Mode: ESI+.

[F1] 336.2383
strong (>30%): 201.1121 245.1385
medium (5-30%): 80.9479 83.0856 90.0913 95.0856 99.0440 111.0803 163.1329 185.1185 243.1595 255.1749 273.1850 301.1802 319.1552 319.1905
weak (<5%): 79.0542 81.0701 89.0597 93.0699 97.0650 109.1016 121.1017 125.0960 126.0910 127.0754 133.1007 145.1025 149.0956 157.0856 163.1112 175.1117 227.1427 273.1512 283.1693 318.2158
C16H34NO6+; most likely C16H30O6 as [M+NH4]+. No structure assigned. Much of the strong signal is not assigned to this ion. RT 541 s.

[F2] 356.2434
strong (>30%): 95.0856 [C7H11+] 113.0961 [C7H13O+] 153.0911 [C9H13O2+] 171.1018 [C9H15O3+] 181.1226 [C11H17O2+] 294.2219 320.2005 321.2070 [C19H29O4+ (loss of H2O + NH3)] 338.2122
medium (5-30%): 85.0286 [C4H5O2+] 85.0650 [C5H9O+] 93.0701 [C7H9+] 95.0492 [C6H7O+] 99.0442 [C5H7O2+] 107.0856 [C8H11+] 109.1011 [C8H13+] 111.0805 [C7H11O+] 119.0857 [C9H11+] 121.1011 [C9H13+] 123.0803 [C8H11O+] 133.1009 [C10H13+] 141.0911 [C8H13O2+] 145.1011 [C11H13+] 151.1120 [C10H15O+] 153.1274 [C10H17O+] 159.1020 [C8H15O3+] 163.1127 [C11H15O+] 163.1330 [C8H19O3+] 167.1075 [C10H15O2+] 169.1225 [C10H17O2+] 261.1850 [C17H25O2+ (loss of C2H9NO3)] 275.2013 [C18H27O2+ (loss of CH7NO3)] 279.1962 [C17H27O3+ (loss of C2H7NO2)] 289.1799 [C18H25O3+ (loss of CH9NO2)] 302.1907 339.2168
C19H34NO5+; most likely C19H30O5 as [M+NH4]+. No structure assigned. RT 552 s.

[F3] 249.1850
strong (>30%): 133.1013 [C10H13+] 175.0577 189.0735 203.1796 [C15H23+ (loss of CH2O2)] 231.1746 [C16H23O+ (loss of H2O)] 249.1849 [precursor]
medium (5-30%): 81.0700 [C6H9+] 93.0698 [C7H9+] 95.0856 [C7H11+] 105.0699 [C8H9+] 107.0855 [C8H11+] 109.1012 [C8H13+] 111.0443 [C6H7O2+] 119.0855 [C9H11+] 121.1012 [C9H13+] 123.0804 [C8H11O+] 147.1170 [C11H15+] 161.0420 161.0960 [C11H13O+ (loss of C5H12O)] 161.1325 [C12H17+ (loss of C4H8O2)] 171.1171 [C13H15+ (loss of C3H10O2)] 173.1326 [C13H17+ (loss of C3H8O2)] 175.1120 [C12H15O+ (loss of C4H10O)] 175.1479 [C13H19+ (loss of C3H6O2)] 177.1277 [C12H17O+ (loss of C4H8O)] 187.1483 [C14H19+ (loss of C2H6O2)] 189.1271 [C13H17O+ (loss of C3H8O)] 189.1637 [C14H21+ (loss of C2H4O2)] 191.1430 [C13H19O+ (loss of C3H6O)] 203.0896 205.1590 [C14H21O+ (loss of C2H4O)] 207.1751 [C14H23O+ (loss of C2H2O)] 213.1640 [C16H21+ (loss of 2 H2O)] 216.0965 221.1907 [C15H25O+ (loss of CO)] 231.1187
Composition C16H25O2+; not identified further. RT 561 s.

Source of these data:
Source given for the study: environmental samples
MS platform: Q Exactive
Setting: coral reef
Material: reef water dissolved organic matter
Study: Moorea2021 Diel PearlJam Recharge
Tags: Coral reefs, DOM
